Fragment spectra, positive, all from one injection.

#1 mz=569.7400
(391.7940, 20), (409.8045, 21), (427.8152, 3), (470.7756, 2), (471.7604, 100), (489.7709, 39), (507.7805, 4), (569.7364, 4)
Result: Reads as inorganic or metal-containing ion. (p = 0.80). RT 0.1 min.

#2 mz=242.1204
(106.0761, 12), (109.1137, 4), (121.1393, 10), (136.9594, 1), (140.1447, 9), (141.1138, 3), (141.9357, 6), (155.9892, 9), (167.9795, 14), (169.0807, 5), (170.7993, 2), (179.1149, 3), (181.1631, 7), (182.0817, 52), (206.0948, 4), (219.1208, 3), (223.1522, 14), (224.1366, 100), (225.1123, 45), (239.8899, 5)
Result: Ion formula probably C12H20NO2S+. A better scan would help confirm this. Some main peaks are unassigned, so the spectrum may be mixed. RT 0.2 min.

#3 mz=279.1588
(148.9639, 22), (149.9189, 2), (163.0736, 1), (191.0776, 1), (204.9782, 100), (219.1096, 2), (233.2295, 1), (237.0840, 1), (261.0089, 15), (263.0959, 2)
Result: Ion formula probably C16H23O4+. A better scan would help confirm this. Some main peaks are unassigned, so the spectrum may be mixed. RT 0.3 min.

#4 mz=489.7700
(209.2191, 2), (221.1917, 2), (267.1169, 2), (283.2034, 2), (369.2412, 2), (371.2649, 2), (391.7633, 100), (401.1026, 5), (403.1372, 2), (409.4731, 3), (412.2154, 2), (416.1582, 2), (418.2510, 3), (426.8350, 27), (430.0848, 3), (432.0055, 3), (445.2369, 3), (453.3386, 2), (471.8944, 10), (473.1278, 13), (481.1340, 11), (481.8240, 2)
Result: Reads as inorganic or metal-containing ion. A better scan would help confirm this. (p = 0.78). RT 0.5 min.

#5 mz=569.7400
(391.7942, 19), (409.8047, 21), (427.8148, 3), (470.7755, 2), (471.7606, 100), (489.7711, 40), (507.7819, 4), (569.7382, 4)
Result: Reads as inorganic or metal-containing ion. (p = 0.80). RT 0.4 min.

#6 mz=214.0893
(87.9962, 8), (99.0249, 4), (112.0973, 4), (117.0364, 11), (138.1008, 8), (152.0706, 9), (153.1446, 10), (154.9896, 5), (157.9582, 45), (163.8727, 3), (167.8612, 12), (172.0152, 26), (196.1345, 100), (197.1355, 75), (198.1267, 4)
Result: Ion formula probably C10H16NO2S+. A better scan would help confirm this. Some main peaks are unassigned, so the spectrum may be mixed. RT 0.4 min.

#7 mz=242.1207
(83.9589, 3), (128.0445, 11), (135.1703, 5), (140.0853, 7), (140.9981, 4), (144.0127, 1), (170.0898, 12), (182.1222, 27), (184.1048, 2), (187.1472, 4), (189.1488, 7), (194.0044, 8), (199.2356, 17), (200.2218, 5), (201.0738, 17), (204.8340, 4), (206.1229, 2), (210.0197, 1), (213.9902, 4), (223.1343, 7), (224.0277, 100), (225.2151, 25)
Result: Ion formula probably C12H20NO2S+. A better scan would help confirm this. Some main peaks are unassigned, so the spectrum may be mixed. RT 0.0 min.

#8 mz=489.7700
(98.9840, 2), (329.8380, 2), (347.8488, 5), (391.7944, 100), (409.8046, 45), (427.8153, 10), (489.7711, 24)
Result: Reads as inorganic or metal-containing ion. (p = 0.80). RT 0.1 min.

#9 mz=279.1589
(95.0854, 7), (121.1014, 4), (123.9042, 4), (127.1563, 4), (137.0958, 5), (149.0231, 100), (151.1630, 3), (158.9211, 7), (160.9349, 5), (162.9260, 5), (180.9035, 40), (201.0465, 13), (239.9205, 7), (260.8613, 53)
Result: C16H23O4+; most likely C16H22O4 as [M+H]+. No structure assigned. RT 0.5 min.

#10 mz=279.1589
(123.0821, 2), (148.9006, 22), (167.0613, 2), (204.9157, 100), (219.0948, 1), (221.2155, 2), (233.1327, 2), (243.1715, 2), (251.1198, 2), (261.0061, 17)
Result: Ion formula probably C16H23O4+. A better scan would help confirm this. Some main peaks are unassigned, so the spectrum may be mixed. RT 0.6 min.

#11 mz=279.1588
(105.0750, 4), (123.0811, 5) "C8H11O+", (123.1163, 4) "C9H15+", (123.9694, 4), (137.0951, 5) "C9H13O+", (149.0231, 100) "C8H5O3+", (151.1099, 5), (158.9216, 9), (180.9038, 49), (201.0482, 9), (229.9245, 8), (233.0399, 4), (234.9161, 4), (238.0250, 4), (260.8621, 48)
Result: C16H23O4+; most likely C16H22O4 as [M+H]+. No structure assigned. Class: Benzene and substituted derivatives. (p = 0.84). RT 0.3 min.
Ranked candidates for C16H22O4 [M+H]+: Dibutyl phthalate, CCCCOC(=O)c1ccccc1C(=O)OCCCC, p=0.30; MEHP, CCCCC(CC)COC(=O)c1ccccc1C(=O)O, p=0.11; Diisobutyl phthalate, CC(C)COC(=O)c1ccccc1C(=O)OCC(C)C, p=0.10; Octyl hydrogen phthalate, CCCCCCCCOC(=O)c1ccccc1C(=O)O, p=0.06; something else, p=0.43

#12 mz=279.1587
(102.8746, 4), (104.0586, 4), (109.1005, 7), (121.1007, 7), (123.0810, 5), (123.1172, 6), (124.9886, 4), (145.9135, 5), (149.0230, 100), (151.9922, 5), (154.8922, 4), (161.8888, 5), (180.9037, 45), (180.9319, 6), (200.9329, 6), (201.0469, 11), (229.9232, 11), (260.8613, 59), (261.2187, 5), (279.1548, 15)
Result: C16H23O4+; most likely C16H22O4 as [M+H]+. No structure assigned. RT 0.1 min.

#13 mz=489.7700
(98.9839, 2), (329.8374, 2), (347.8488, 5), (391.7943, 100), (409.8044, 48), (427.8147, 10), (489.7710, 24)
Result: Reads as inorganic or metal-containing ion. (p = 0.80). RT 0.3 min.

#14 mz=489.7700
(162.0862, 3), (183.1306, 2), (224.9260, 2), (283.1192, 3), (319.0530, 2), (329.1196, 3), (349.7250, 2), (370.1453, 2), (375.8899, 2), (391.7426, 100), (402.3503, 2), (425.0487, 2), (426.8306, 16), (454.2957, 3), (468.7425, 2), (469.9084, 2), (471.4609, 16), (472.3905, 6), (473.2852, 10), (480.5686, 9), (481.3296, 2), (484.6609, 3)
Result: Reads as inorganic or metal-containing ion. A better scan would help confirm this. (p = 0.78). RT 0.1 min.

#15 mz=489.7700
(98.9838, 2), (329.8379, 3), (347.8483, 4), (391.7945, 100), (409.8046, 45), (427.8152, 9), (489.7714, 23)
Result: Reads as inorganic or metal-containing ion. (p = 0.80). RT 0.5 min.

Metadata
Instrument: LTQ Velos ETD
Method: LC-MS/MS lipidomics, positive mode
Run type: blank
Project: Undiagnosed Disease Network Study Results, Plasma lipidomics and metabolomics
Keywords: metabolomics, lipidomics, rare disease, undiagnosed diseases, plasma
